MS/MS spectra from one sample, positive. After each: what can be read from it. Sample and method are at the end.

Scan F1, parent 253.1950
strong (>30%): 253.1954 [C19H25+ precursor]
medium (5-30%): 81.0706 [C6H9+] 93.0704 [C7H9+] 95.0860 [C7H11+] 107.0860 [C8H11+] 109.1017 [C8H13+] 119.0857 [C9H11+] 121.1016 [C9H13+] 129.0698 [C10H9+] 131.0853 [C10H11+] 133.1019 [C10H13+] 135.0803 145.1013 [C11H13+] 149.0959 157.1017 [C12H13+ loss of C7H12] 159.1169 [C12H15+ loss of C7H10] 171.1171 [C13H15+ loss of C6H10] 173.1329 [C13H17+ loss of C6H8] 175.1128 183.1172 [C14H15+ loss of C5H10] 185.1329 [C14H17+ loss of C5H8] 193.1226 197.1328 [C15H17+ loss of C4H8] 207.0470 207.1385 211.1487 [C16H19+ loss of C3H6] 217.1225 235.1314
Result: The ion is C19H25+. This scan alone may not settle the call. (p = 0.97). RT 192 s.
Ranked candidates for C19H28O2 [M+H-2H2O]+: Dehydroepiandrosterone, CC12CCC3C(CC=C4CC(O)CCC43C)C1CCC2=O: 0.40; something else: 0.60

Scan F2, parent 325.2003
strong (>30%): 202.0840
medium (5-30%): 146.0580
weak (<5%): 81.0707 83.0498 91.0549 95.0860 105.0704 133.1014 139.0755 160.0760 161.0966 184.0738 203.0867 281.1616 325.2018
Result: Best ion formula, uncertain: C18H29O5+. This scan alone may not settle the call. (p = 0.73). RT 192 s.

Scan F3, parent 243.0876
strong (>30%): 243.0876 [C12H11N4O2+ precursor]
medium (5-30%): 172.0870 [C10H10N3+ loss of C2HNO2] 216.0767 [C11H10N3O2+ loss of HCN]
weak (<5%): 67.0549 [C5H7+] 70.0660 71.0493 [C4H7O+] 81.0705 91.0545 [C7H7+] 93.0705 105.0701 [C8H9+] 135.0807 143.0854 149.1582 157.1013 164.0832 169.1017 183.1171 197.1318 198.0655 200.0811 233.2924 240.9909
Result: Likely lumichrome, Cc1cc2nc3[nH]c(=O)[nH]c(=O)c3nc2cc1C (C12H10N4O2, [M+H]+). (p = 0.88). RT 192 s.
Ranked candidates for C12H10N4O2 [M+H]+: lumichrome, Cc1cc2nc3[nH]c(=O)[nH]c(=O)c3nc2cc1C: 0.88; something else: 0.12

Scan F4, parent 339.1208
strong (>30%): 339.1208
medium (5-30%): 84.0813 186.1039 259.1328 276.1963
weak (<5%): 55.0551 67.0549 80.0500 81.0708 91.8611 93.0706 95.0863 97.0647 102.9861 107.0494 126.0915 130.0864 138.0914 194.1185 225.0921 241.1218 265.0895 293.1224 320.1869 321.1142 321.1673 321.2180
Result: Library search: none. No confident formula. By mass alone: 138.0914 C8H12NO+, 130.0864 C6H12NO2+, 126.0915 C7H12NO+, 107.0494 C7H7O+, 97.0647 C6H9O+, 84.0813 C5H10N+, 80.0500 C5H6N+, 67.0549 C5H7+. Commonly read as 84.0813 (lysine or pipecolate immonium), though other structures fit. RT 193 s.

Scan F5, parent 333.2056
strong (>30%): 133.0650 [C9H9O+] 269.1895 281.1179 315.1955 [C20H27O3+ loss of H2O] 333.2071 [C20H29O4+ precursor]
medium (5-30%): 81.0707 [C6H9+] 95.0861 [C7H11+] 105.0702 [C8H9+] 107.0496 [C7H7O+] 107.0860 [C8H11+] 109.1014 [C8H13+] 121.1012 [C9H13+] 133.1017 [C10H13+] 145.1014 [C11H13+] 147.0807 [C10H11O+] 147.1170 [C11H15+] 157.1015 [C12H13+] 161.0961 [C11H13O+] 187.0761 [C12H11O2+] 193.1221 [C12H17O2+] 205.0863 [C12H13O3+] 251.1796 [C19H23+ loss of CH6O4] 263.1073 287.2012 [C19H27O2+ loss of CH2O2] 297.1856 [C20H25O2+ loss of 2 H2O] 315.1204 315.1607 316.1930
Result: The ion is C20H29O4+. (p = 0.97). RT 194 s.

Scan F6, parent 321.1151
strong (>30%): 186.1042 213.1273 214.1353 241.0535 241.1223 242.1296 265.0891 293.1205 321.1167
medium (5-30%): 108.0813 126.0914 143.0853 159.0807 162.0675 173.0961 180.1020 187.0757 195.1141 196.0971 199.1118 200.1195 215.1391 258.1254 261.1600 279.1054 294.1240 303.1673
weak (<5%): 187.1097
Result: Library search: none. No confident formula. Precursor loses CO to 293.1205. By mass alone: 173.0961 C12H13O+, 126.0914 C7H12NO+, 108.0813 C7H10N+. RT 194 s.

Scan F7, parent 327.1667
strong (>30%): 148.0735 [C7H11NNaO+] 202.0840 [C10H13NNaO2+]
medium (5-30%): 203.0880
weak (<5%): 110.0717 184.0737 [C10H11NNaO+]
Result: Best ion formula, uncertain: C17H24N2NaO3+. (p = 0.69). RT 195 s.

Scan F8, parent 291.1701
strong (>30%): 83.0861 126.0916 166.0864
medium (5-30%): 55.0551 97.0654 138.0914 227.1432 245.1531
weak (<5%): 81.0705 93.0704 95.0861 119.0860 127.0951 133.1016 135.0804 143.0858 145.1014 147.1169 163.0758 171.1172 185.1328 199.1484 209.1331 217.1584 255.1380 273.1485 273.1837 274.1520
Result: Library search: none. Tentative formulas, best first: C16H23N2O3+ (score 0.67, explains 72%). Top candidate: [M+H]+ of C16H22N2O3. Under C16H23N2O3+: assigned ions: 199.1484 C15H19+, 166.0864 C9H12NO2+, 138.0914 C8H12NO+, 126.0916 C7H12NO+, 97.0654 C6H9O+, 95.0861 C7H11+, 83.0861 C6H11+, 55.0551 C4H7+. RT 195 s.

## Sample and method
Organism: Rattus norvegicus
Mass spectrometer: Q Exactive
Preparation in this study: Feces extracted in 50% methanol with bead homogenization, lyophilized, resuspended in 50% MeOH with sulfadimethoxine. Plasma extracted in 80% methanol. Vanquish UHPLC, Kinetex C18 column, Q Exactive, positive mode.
Time: time point 2
Strain: Sprague Dawley
Material: feces
Extract: methanol-water methanol-water (1:1)
Treatment: control diet
Latitude and longitude as deposited: 42.06 N, 87.67 W
Method: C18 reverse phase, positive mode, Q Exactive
Title: ONR Primary - Stool and Plasma
Tags: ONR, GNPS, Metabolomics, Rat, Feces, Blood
